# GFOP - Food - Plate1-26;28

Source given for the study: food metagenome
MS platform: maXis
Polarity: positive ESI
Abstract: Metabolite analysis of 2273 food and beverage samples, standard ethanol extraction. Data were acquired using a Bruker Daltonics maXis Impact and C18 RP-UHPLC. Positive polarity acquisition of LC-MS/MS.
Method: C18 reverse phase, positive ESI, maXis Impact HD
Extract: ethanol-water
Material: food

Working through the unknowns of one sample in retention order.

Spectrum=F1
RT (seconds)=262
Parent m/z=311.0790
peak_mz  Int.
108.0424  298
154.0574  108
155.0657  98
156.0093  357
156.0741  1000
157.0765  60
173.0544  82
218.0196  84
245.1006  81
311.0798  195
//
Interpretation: Best ion formula, uncertain: C12H15N4O4S+. A better scan would help confirm this. Much of the strong signal is not assigned to this ion.

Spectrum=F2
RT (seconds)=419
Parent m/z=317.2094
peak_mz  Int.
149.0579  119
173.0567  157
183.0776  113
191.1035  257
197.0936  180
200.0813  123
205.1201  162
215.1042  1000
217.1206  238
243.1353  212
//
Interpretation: Tentative formulas, best first: C18H30NaO3+, score 0.27. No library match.

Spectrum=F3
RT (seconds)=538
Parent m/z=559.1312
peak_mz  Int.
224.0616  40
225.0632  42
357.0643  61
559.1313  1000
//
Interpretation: Reads as siloxane background ion. A better scan would help confirm this. Estimated probability 0.93.

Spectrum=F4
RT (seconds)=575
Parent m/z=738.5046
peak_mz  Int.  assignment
120.9641  439
164.0060  1000
575.5057  696  C37H67O4+
597.4854  756
598.4880  331
599.4993  250  C37H68NaO4+
601.5193  907
695.4666  493  C37H69NaO8P+ (loss of C2H5N)
696.4700  289
738.5059  801  precursor
//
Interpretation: Best ion formula, uncertain: C39H74NNaO8P+. Class: Glycerophospholipids. Estimated probability 0.64.

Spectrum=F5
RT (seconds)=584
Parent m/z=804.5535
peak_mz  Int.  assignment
146.9793  950
184.0712  402
413.2675  130
599.5035  356
600.5084  164
621.4836  970
622.4912  374  C35H70NNaO4P+
745.4807  633  C41H71NaO8P+ (loss of C3H9N)
746.4838  310
804.5527  1000  precursor
//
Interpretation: Tentatively the lipid PC 36:4 (C44H80NO8P, [M+Na]+). Estimated probability 0.60.

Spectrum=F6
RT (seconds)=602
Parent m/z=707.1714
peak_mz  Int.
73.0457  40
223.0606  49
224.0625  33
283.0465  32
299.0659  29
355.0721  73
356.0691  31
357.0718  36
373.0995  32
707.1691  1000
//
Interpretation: Reads as siloxane background ion. A better scan would help confirm this. Estimated probability 0.93.

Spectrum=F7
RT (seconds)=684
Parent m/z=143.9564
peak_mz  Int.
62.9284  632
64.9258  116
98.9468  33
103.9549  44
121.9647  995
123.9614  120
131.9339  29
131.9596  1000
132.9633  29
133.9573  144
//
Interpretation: Reads as inorganic or metal-containing ion. Estimated probability 0.80.

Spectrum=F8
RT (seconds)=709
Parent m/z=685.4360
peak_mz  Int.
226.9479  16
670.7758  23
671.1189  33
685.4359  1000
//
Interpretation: Best ion formula, uncertain: C42H63NaO4P+. This ion alone may not settle the call.

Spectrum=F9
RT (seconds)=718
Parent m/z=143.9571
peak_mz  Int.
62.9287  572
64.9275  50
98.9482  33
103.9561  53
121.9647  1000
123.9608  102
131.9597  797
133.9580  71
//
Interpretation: Reads as inorganic or metal-containing ion. Estimated probability 0.80.

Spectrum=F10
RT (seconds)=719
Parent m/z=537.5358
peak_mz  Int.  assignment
281.2940  132  C18H37N2+
282.2780  1000  C18H36NO+
283.2810  213
299.3041  226  C18H39N2O+
300.3086  62
537.5425  32
//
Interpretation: [M+H]+ of C34H68N2O2; a weak lead is N-[2-(hexadecanoylamino)ethyl]hexadecanamide, CCCCCCCCCCCCCCCC(=O)NCCNC(=O)CCCCCCCCCCCCCCC or something close to it. Class: Fatty Acyls. Estimated probability 0.68.
Candidates for C34H68N2O2 [M+H]+, with the chance of each: N-[2-(hexadecanoylamino)ethyl]hexadecanamide, CCCCCCCCCCCCCCCC(=O)NCCNC(=O)CCCCCCCCCCCCCCC: 68%; none of these: 32%

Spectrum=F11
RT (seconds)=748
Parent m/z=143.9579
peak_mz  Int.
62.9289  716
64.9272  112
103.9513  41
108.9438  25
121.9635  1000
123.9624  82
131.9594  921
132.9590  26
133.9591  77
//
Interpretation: Reads as inorganic or metal-containing ion. Estimated probability 0.80.

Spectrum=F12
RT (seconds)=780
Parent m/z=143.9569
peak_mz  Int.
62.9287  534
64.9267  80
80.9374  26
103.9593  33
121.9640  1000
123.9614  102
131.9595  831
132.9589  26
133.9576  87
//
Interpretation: Reads as inorganic or metal-containing ion. Estimated probability 0.80.

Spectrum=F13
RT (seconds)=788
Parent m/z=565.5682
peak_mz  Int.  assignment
158.9603  171
226.9486  193
281.2928  180
282.2777  1000  C18H36NO+
283.2805  175
299.3034  167
309.3242  167  C20H41N2+
310.3089  979  C20H40NO+
311.3132  196
327.3343  260
//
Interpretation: Best ion formula, uncertain: C36H73N2O2+. The call may need more than this one scan. Estimated probability 0.79.
Candidates for C36H72N2O2 [M+H]+, with the chance of each: N-[2-(hexadecanoylamino)ethyl]octadecanamide, CCCCCCCCCCCCCCCCCC(=O)NCCNC(=O)CCCCCCCCCCCCCCC: 11%; CCCCCCCCCCCCCCCC(=O)NCCN(CC)C(=O)CCCCCCCCCCCCCCC (in silico): 5%; none of these: 84%

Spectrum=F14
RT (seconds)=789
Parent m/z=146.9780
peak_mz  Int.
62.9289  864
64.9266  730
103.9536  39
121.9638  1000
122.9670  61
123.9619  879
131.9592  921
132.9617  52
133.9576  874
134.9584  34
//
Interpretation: Reads as inorganic or metal-containing ion. Estimated probability 0.80.

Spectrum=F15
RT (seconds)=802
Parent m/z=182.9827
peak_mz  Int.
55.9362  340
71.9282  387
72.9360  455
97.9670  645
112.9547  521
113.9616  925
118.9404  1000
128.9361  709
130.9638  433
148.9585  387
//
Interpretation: Reads as inorganic or metal-containing ion. Estimated probability 0.80.
